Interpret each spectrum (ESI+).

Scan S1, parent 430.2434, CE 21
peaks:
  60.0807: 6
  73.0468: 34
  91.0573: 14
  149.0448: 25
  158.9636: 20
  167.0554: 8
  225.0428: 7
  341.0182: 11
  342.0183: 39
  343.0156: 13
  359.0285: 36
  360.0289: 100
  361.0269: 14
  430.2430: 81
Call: No confident match or formula. The spectrum may be mixed. It comes off at 6.7 min.

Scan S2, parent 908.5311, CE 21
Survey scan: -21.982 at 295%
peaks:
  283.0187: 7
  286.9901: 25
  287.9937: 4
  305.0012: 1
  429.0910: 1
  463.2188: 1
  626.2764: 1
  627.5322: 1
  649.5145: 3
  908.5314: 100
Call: Likely the lipid PI 38:5 (C47H81O13P, [M+Na]+). What was isolated is the M+1 isotope of that ion. Estimated probability 0.77. It comes off at 6.7 min.

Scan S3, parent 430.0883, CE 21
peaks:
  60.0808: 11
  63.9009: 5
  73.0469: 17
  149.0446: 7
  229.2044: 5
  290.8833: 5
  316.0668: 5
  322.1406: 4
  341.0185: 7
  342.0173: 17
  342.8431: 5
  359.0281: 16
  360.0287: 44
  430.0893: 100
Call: Not annotated. The spectrum may be mixed. It comes off at 6.7 min.

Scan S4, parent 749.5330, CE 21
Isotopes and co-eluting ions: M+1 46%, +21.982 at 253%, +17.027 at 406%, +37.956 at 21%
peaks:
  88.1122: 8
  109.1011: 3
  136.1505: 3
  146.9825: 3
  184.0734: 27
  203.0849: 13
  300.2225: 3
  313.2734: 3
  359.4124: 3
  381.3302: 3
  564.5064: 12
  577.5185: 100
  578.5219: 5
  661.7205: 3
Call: C40H78O10P+; most likely C40H77O10P as [M+H]+. No structure assigned. Likely class: Glycerophospholipids. Estimated probability 0.92. It comes off at 6.7 min.
Peak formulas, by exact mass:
- 184.0734 C9H12O4+•
- 203.0849 C16H11+
- 577.5185 C37H69O4+

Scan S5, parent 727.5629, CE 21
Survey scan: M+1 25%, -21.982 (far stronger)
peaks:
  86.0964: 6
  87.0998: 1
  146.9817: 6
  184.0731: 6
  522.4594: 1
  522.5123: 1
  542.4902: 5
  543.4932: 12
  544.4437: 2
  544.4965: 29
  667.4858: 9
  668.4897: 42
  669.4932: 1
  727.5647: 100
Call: Losses from the precursor: C3H9N to 668.4897. It comes off at 6.8 min.

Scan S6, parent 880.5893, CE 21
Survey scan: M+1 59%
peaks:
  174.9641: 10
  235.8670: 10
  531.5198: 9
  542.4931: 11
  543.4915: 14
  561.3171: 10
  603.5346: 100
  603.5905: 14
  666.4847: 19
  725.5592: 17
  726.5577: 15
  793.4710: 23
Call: Tentative composition C45H87NO13P+. A better scan would help confirm this. Estimated probability 0.75. It comes off at 6.8 min.
Peak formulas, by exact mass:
- 174.9641 CH4O8P+
- 542.4931 C36H64NO2+
- 543.4915 C33H68O3P+
- 561.3171 C28H50O9P+
- 603.5346 C39H71O4+
- 726.5577 C42H79O7P+•

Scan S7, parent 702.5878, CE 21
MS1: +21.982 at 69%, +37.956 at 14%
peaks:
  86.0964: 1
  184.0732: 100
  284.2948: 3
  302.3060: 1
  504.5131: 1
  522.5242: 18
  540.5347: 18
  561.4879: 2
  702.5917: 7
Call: Losses from the precursor: C6H10O5 to 540.5347, C6H12O6 to 522.5242. It comes off at 7.0 min.

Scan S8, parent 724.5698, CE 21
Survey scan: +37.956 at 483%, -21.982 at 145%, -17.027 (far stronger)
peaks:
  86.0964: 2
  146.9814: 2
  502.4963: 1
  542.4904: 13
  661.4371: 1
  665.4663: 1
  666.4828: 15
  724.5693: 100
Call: The ion is C40H79NNaO8+. This ion alone may not settle the call. It comes off at 7.0 min.

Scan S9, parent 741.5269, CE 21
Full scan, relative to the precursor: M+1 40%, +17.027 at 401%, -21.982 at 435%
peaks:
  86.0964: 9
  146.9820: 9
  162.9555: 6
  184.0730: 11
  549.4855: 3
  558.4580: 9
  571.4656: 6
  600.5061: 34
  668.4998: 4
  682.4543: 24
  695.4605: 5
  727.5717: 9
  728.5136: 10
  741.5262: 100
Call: Tentative composition C41H75NO8P+. What was isolated is the M+1 isotope of that ion. It comes off at 7.0 min.

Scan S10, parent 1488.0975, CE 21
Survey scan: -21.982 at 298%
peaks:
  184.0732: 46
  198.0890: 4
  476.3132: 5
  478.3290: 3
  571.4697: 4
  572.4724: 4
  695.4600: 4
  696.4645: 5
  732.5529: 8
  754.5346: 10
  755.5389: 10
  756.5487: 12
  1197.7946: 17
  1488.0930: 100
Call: Tentative composition C82H157N2O16P2+. This ion alone may not settle the call. It comes off at 7.1 min.

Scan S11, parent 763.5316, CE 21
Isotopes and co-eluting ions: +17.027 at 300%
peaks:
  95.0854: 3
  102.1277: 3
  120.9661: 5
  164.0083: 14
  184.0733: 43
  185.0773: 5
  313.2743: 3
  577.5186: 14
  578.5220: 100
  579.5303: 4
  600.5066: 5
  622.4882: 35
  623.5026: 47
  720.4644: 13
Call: Tentative composition C40H77NO10P+. What was isolated is the M+1 isotope of that ion. It comes off at 7.1 min.

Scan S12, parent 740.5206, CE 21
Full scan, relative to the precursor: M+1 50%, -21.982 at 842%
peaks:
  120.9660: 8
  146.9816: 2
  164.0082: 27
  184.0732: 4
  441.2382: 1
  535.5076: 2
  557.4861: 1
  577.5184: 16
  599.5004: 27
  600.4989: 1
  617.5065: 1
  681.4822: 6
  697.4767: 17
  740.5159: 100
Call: Tentative composition C39H76NNaO8P+. Likely class: Glycerophospholipids. Estimated probability 0.81. It comes off at 7.4 min.
Peak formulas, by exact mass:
- 146.9816 C2H5NaO4P+
- 164.0082 C2H8NNaO4P+
- 441.2382 C21H39NaO6P+
- 535.5076 C35H67O3+
- 577.5184 C37H69O4+
- 599.5004 C37H68NaO4+
- 600.4989 C38H66NO4+
- 681.4822 C37H71NaO7P+
- 697.4767 C37H71NaO8P+
- 740.5159 C39H76NNaO8P+ (precursor)

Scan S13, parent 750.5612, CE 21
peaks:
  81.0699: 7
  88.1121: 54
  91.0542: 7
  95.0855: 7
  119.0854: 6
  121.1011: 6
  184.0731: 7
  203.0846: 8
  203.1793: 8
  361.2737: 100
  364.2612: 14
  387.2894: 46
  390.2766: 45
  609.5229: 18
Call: No annotation. It comes off at 7.5 min.

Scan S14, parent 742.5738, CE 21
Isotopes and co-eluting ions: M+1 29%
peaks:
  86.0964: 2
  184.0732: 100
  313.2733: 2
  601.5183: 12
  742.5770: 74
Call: C42H81NO7P+; most likely C42H80NO7P as [M+H]+. No structure assigned. Likely class: Glycerophospholipids. Estimated probability 0.88. It comes off at 7.5 min.
Peak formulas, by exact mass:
- 184.0732 C5H15NO4P+
- 601.5183 C39H69O4+
- 742.5770 C42H81NO7P+ (precursor)

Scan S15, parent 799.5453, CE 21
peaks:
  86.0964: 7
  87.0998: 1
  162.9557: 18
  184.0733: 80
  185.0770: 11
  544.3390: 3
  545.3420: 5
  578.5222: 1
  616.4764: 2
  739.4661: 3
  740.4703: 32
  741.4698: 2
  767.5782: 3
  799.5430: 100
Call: A weak lead: PC O-34:2;O, C42H82NO8P, [M+K]+. What was isolated is the M+1 isotope of that ion. Estimated probability 0.63. The spectrum may be mixed. It comes off at 7.5 min.

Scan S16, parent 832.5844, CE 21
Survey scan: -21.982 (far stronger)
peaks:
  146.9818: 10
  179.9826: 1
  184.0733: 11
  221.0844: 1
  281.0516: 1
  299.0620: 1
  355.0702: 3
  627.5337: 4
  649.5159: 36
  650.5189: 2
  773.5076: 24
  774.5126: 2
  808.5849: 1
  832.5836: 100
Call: C46H84NNaO8P+; most likely C46H84NO8P as [M+Na]+. No structure assigned. Likely class: Glycerophospholipids. Estimated probability 0.78. It comes off at 7.7 min.
Peak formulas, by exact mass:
- 146.9818 C2H5NaO4P+
- 773.5076 C43H75NaO8P+
- 832.5836 C46H84NNaO8P+ (precursor)

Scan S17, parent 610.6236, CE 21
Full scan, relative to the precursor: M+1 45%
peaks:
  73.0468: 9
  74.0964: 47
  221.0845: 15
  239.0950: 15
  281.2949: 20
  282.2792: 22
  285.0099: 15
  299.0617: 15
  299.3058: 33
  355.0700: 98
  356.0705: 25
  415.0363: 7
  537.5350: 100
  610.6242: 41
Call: Unassigned. It comes off at 7.7 min.

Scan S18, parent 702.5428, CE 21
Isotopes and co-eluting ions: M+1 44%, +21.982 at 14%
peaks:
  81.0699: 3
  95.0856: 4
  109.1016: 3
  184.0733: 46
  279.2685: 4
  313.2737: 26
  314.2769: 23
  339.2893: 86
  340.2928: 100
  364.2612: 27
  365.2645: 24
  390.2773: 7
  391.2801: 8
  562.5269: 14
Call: The ion is C39H77NO7P+. Likely class: Glycerophospholipids. Estimated probability 0.94. It comes off at 7.7 min.
Peak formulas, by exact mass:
- 95.0856 C7H11+
- 184.0733 C5H15NO4P+
- 313.2737 C19H37O3+
- 339.2893 C21H39O3+
- 364.2612 C18H39NO4P+
- 390.2773 C20H41NO4P+

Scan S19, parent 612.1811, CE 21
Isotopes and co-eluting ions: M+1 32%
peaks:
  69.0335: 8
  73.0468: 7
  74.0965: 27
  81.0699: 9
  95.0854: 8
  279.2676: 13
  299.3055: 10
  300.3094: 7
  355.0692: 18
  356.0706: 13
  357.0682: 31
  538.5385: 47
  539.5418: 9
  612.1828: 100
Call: Not annotated. It comes off at 7.8 min.

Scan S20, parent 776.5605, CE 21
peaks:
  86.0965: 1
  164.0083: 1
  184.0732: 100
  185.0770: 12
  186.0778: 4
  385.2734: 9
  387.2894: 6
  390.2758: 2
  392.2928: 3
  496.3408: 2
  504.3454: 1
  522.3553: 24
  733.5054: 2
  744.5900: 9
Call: Tentative composition C45H79NO7P+. Likely class: Glycerophospholipids. Estimated probability 0.64. The spectrum may be mixed. It comes off at 7.8 min.
Peak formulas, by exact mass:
- 184.0732 C5H15NO4P+
- 385.2734 C25H37O3+
- 387.2894 C25H39O3+
- 522.3553 C26H53NO7P+

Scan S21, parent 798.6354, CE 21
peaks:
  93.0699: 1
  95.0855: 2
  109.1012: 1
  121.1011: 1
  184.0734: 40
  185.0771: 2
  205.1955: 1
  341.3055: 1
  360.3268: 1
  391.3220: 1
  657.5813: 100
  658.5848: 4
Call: Tentative composition C46H89NO7P+. Estimated probability 0.70. The spectrum may be mixed. It comes off at 8.2 min.
Peak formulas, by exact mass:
- 184.0734 C5H15NO4P+
- 657.5813 C43H77O4+

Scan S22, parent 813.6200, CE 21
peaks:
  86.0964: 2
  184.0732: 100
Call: Lipid PC 38:3 (C46H86NO8P, [M+H]+); chains and positions are not fixed. What was isolated is the M+1 isotope of that ion. Estimated probability 0.92. The spectrum may be mixed. It comes off at 8.3 min.

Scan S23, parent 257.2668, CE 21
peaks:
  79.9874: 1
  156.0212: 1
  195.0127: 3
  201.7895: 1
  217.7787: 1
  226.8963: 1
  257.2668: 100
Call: Tentative composition C16H34NO+. What was isolated is the M+1 isotope of that ion. It comes off at 8.4 min.

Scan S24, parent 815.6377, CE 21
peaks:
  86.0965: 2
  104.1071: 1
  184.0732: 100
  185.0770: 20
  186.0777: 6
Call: Likely the lipid PC 38:2 (C46H88NO8P, [M+H]+). What was isolated is the M+1 isotope of that ion. Estimated probability 0.77. The spectrum may be mixed. It comes off at 8.4 min.

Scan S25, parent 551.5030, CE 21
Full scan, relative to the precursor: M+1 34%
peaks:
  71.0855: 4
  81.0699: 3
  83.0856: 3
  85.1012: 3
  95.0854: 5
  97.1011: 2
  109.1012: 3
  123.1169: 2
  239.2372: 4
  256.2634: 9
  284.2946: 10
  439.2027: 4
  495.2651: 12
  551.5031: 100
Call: The ion is C35H67O4+. It comes off at 8.5 min.

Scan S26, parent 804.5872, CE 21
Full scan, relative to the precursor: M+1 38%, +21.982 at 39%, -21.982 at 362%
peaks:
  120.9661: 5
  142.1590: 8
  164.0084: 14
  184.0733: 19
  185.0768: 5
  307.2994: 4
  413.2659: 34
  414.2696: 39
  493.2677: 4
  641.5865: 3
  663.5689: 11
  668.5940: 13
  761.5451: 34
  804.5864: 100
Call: The ion is C45H84NNaO7P+. Likely class: Glycerophospholipids. This ion alone may not settle the call. Estimated probability 0.94. It comes off at 8.5 min.
Peak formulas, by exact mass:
- 142.1590 C9H20N+
- 164.0084 C2H8NNaO4P+
- 307.2994 C21H39O+
- 493.2677 C25H43NaO6P+
- 641.5865 C43H77O3+
- 668.5940 C42H79NNaO3+
- 761.5451 C43H79NaO7P+
- 804.5864 C45H84NNaO7P+ (precursor)

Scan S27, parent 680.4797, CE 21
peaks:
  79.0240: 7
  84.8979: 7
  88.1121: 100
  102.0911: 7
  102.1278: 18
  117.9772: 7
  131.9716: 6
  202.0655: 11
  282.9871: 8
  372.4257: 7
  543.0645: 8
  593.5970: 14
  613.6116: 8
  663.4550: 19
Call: Tentative composition C42H67NO4P+. A better scan would help confirm this. Estimated probability 0.72. The spectrum may be mixed. It comes off at 8.6 min.
Peak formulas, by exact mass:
- 202.0655 C15H8N+
- 663.4550 C42H64O4P+

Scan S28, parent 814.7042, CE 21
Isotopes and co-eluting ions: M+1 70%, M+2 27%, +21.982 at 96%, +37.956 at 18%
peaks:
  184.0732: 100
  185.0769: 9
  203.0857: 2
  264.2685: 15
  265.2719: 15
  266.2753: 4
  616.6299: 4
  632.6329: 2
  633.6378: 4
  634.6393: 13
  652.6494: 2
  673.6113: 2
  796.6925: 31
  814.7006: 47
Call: Losses from the precursor: H2O to 796.6925, C6H12O6 to 634.6393. It comes off at 8.6 min.

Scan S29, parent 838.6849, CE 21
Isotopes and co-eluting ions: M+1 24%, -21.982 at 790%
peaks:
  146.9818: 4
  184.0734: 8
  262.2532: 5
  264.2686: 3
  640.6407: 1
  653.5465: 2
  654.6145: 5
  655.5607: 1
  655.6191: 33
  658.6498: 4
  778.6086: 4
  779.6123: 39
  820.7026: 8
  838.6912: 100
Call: The ion is C47H95N2NaO6P+. What was isolated is the M+1 isotope of that ion. Estimated probability 0.92. It comes off at 8.8 min.

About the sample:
Sample origin: Homo sapiens; human cytomegalovirus
Mass spectrometer: Thermo Orbitrap Exploris 240
Preparation in this study: Cells scraped in cold 50% methanol, two chloroform extractions, dried under nitrogen, resuspended in chloroform:methanol:isopropanol 1:1:1. Reversed-phase Kinetex C18 LC, Orbitrap Exploris 240, positive mode.
This injection: strain: primary human foreskin fibroblasts (HFF); material: cultured primary fibroblast cells; treatment: HCMV infection with vehicle (water); method: positive mode, reversed phase C18; time: 72 hours post infection
Study: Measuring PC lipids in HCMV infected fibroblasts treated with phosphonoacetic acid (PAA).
